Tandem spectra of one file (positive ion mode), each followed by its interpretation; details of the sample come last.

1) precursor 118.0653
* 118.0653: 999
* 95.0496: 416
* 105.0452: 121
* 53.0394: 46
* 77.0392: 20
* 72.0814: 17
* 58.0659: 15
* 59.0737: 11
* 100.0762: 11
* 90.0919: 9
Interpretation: Tentative composition C8H8N+. Retention 2.4 min. CE 35.

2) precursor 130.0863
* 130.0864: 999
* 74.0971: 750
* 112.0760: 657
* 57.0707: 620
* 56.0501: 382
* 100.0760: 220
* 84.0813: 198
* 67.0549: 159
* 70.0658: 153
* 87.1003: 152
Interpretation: C6H12NO2+; most likely C6H11NO2 as [M+H]+. No structure assigned. Retention 2.4 min. CE 35.
Peak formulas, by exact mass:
  56.0501 C3H6N+
  57.0707 C4H9+
  67.0549 C5H7+
  70.0658 C4H8N+
  74.0971 C4H12N+
  84.0813 C5H10N+
  100.0760 C5H10NO+
  112.0760 C6H10NO+
  130.0864 precursor
Chance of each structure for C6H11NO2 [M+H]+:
  0.07 2-iminohexanoic acid, CCCCC(=N)C(=O)O
  0.07 2-imino-3-methylpentanoic acid, CCC(C)C(=N)C(=O)O
  0.06 N-(2-methylpropyl)-2-oxoacetamide, CC(C)CNC(=O)C=O
  0.80 none of these

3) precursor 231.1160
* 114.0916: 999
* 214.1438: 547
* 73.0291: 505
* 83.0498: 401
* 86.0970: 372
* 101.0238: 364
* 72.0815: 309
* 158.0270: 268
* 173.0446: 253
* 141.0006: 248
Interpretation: C10H19N2O2S+; most likely C10H15NO2S as [M+NH4]+. No structure assigned. This scan alone may not settle the call. Retention 2.4 min. CE 35.
Peak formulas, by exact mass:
  72.0815 C4H10N+
  73.0291 C3H5O2+
  83.0498 C5H7O+
  86.0970 C5H12N+
  114.0916 C6H12NO+
  158.0270 C6H8NO2S+

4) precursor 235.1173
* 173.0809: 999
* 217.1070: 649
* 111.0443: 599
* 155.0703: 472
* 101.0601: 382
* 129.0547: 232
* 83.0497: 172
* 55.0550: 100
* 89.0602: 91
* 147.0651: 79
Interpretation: Tentatively 6-[2-(2-hydroxyethoxy)ethoxy]-6-oxohexanoic acid, O=C(O)CCCCC(=O)OCCOCCO (C10H18O6, [M+H]+). Class: Hydroxy acids and derivatives. Retention 2.4 min. CE 35.
Peak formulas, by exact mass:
  55.0550 C4H7+
  83.0497 C5H7O+
  89.0602 C4H9O2+
  101.0601 C5H9O2+
  111.0443 C6H7O2+
  129.0547 C6H9O3+
  147.0651 C6H11O4+
  155.0703 C8H11O3+
  173.0809 C8H13O4+
  217.1070 C10H17O5+
Chance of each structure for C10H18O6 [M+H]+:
  0.53 6-[2-(2-hydroxyethoxy)ethoxy]-6-oxohexanoic acid, O=C(O)CCCCC(=O)OCCOCCO
  0.18 bis(2-hydroxyethyl) hexanedioate, O=C(CCCCC(=O)OCCO)OCCO
  0.29 none of these

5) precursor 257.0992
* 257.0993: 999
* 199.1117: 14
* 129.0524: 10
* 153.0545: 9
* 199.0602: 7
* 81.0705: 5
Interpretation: Ion formula C10H18NaO6+; adduct and structure open. This ion alone may not settle the call. Retention 2.4 min. CE 35.
Peak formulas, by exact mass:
  81.0705 C6H9+
  129.0524 C4H10NaO3+
  153.0545 C8H9O3+
  257.0993 precursor

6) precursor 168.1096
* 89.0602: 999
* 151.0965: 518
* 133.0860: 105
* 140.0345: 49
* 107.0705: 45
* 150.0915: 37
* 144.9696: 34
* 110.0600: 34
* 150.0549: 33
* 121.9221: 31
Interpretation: No confident match or formula. The spectrum may be mixed. Retention 2.4 min. CE 35.

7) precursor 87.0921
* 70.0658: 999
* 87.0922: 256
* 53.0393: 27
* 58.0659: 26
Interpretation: C4H11N2+; most likely C4H10N2 as [M+H]+. No structure assigned. Retention 2.5 min. CE 35.
Peak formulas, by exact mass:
  70.0658 C4H8N+
  87.0922 precursor
Chance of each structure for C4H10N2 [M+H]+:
  0.11 2-methylprop-1-ene-1,1-diamine, CC(C)=C(N)N
  0.04 1-imino-2-methylpropan-2-amine, CC(C)(N)C=N
  0.04 but-3-ene-1,1-diamine, C=CCC(N)N
  0.04 2-(methylideneamino)propan-2-amine, C=NC(C)(C)N
  0.03 pyrrolidin-3-amine, NC1CCNC1
  0.74 none of these

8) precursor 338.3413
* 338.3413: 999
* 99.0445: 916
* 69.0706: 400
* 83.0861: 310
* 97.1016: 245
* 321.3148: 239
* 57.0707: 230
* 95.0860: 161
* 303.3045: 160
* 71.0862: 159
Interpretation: C22H44NO+; most likely C22H43NO as [M+H]+. No structure assigned. Retention 2.5 min. CE 35.
Peak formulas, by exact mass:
  57.0707 C4H9+
  69.0706 C5H9+
  71.0862 C5H11+
  83.0861 C6H11+
  95.0860 C7H11+
  97.1016 C7H13+
  303.3045 C22H39+
  338.3413 precursor

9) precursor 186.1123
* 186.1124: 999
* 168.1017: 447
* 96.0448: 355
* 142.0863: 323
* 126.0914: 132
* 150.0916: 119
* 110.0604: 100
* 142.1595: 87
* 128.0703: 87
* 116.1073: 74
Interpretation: C9H16NO3+; most likely C9H15NO3 as [M+H]+. No structure assigned. Retention 2.5 min. CE 35.
Peak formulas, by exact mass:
  96.0448 C5H6NO+
  110.0604 C6H8NO+
  116.1073 C6H14NO+
  126.0914 C7H12NO+
  128.0703 C6H10NO2+
  142.0863 C7H12NO2+
  150.0916 C9H12NO+
  168.1017 C9H14NO2+
  186.1124 precursor

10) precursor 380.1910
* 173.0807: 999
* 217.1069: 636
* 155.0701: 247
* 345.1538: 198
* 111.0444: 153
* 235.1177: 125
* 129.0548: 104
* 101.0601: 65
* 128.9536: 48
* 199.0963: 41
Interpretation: [M+NH4]+ of C16H26O9; a weak lead is O=C(O)CCCCC(=O)OCCOCCOC(=O)CCCCC(=O)O or something close to it. Class: Carboxylic acids and derivatives. Retention 2.5 min. CE 35.
Peak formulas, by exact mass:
  101.0601 C5H9O2+
  111.0444 C6H7O2+
  129.0548 C6H9O3+
  155.0701 C8H11O3+
  173.0807 C8H13O4+
  199.0963 C10H15O4+
  217.1069 C10H17O5+
  235.1177 C10H19O6+
Chance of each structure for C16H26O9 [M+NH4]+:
  0.46 O=C(O)CCCCC(=O)OCCOCCOC(=O)CCCCC(=O)O
  0.54 none of these

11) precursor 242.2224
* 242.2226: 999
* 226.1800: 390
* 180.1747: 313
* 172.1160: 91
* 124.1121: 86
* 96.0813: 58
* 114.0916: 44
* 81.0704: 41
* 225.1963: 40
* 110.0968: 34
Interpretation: Neutral losses: NH3 to 225.1963. By mass alone: 124.1121 C8H14N+, 114.0916 C6H12NO+, 110.0968 C7H12N+, 96.0813 C6H10N+, 81.0704 C6H9+. Retention 2.5 min. CE 35.

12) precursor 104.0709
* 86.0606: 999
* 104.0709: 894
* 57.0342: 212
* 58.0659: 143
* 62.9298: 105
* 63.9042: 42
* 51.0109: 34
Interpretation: Likely 3-aminoisobutanoic acid, CC(CN)C(=O)O (C4H9NO2, [M+H]+). Retention 2.6 min. CE 35.
Peak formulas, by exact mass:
  57.0342 C3H5O+
  58.0659 C3H8N+
  86.0606 C4H8NO+
  104.0709 precursor
Chance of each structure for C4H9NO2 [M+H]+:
  0.80 3-aminoisobutanoic acid, CC(CN)C(=O)O
  0.20 none of these

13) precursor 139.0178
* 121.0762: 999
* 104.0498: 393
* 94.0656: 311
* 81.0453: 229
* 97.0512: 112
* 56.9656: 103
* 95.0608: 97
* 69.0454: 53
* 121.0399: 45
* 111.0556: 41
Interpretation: Probably not a sample metabolite as such: calcium adduct ion, CaC4H7N2O+. This scan alone may not settle the call. The spectrum may be mixed. Retention 2.6 min. CE 35.

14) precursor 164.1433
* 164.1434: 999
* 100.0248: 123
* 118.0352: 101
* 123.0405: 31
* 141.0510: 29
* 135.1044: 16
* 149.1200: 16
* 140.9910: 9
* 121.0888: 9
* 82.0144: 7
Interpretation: Tentative composition C11H18N+. Retention 2.7 min. CE 35.

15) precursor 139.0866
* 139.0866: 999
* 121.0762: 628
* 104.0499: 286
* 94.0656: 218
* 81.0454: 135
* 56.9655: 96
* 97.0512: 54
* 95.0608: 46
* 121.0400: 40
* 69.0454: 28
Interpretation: C7H11N2O+; most likely C7H10N2O as [M+H]+. No structure assigned. The spectrum may be mixed. Retention 2.7 min. CE 35.
Peak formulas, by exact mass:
  69.0454 C3H5N2+
  81.0454 C4H5N2+
  94.0656 C6H8N+
  95.0608 C5H7N2+
  104.0499 C7H6N+
  121.0762 C7H9N2+
  139.0866 precursor

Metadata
MS platform: Q Exactive
Material: marine particulate matter on filter
Time: 6 hours
Treatment: 13C7,15N-labelled homarine
Setting: Puget Sound seawater, 8 m depth, summer
Latitude and longitude as deposited: 48.15 N, 123.01 W
Dose: 90 nM
Method: HILIC positive mode DDA
Data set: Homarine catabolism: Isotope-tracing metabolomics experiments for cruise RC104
